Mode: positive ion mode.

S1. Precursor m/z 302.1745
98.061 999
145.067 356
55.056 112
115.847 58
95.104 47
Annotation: Peaks explained: 145.067 C10H9O+, 98.061 C5H8NO+, 55.056 C4H7+. Ion formula probably C18H24NO3+. Elutes at 11.8 min.
Structure candidates for C18H23NO3 [M+H]+, most likely first: Piperamide-C7:1, O=C(CCCCC=Cc1ccc2c(c1)OCO2)N1CCCC1: 26%; O=C(C=CCCCCc1ccc2c(c1)OCO2)N1CCCC1: 5%; none of these: 69%

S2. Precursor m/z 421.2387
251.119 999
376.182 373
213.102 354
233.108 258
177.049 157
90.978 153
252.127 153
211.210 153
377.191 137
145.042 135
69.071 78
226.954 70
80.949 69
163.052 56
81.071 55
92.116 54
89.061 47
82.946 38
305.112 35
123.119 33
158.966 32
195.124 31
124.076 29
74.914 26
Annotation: Losses from the precursor: C2H7N to 376.182. Fragments with one fitting formula: 81.071 C6H9+, 69.071 C5H9+. Elutes at 12.0 min.

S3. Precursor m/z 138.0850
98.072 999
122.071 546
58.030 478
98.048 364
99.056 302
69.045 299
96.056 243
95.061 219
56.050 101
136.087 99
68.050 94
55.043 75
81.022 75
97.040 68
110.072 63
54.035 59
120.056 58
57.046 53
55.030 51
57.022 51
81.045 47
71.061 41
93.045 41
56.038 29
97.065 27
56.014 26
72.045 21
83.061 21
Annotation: Unknown. Elutes at 12.1 min.

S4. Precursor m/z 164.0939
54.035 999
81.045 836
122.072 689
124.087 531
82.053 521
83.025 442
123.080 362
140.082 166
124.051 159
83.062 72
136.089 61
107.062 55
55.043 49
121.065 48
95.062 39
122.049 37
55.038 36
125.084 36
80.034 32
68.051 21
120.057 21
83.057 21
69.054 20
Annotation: Formula candidates: C7H10N5+ 0.80. The first would be C7H9N5 as [M+H]+. Under C7H10N5+: assigned ions: 81.045 C4H5N2+, 54.035 C3H4N+. Elutes at 12.2 min.

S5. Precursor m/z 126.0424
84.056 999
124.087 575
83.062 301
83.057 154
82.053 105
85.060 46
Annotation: Losses from the precursor: CO2 to 82.053. Elutes at 12.3 min.

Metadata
Source given for the study: Law enforcement seizures, Powder
Preparation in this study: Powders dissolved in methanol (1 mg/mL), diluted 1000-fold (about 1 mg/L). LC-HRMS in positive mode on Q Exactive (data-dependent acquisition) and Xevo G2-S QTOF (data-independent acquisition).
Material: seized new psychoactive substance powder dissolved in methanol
Extract: methanol
Project: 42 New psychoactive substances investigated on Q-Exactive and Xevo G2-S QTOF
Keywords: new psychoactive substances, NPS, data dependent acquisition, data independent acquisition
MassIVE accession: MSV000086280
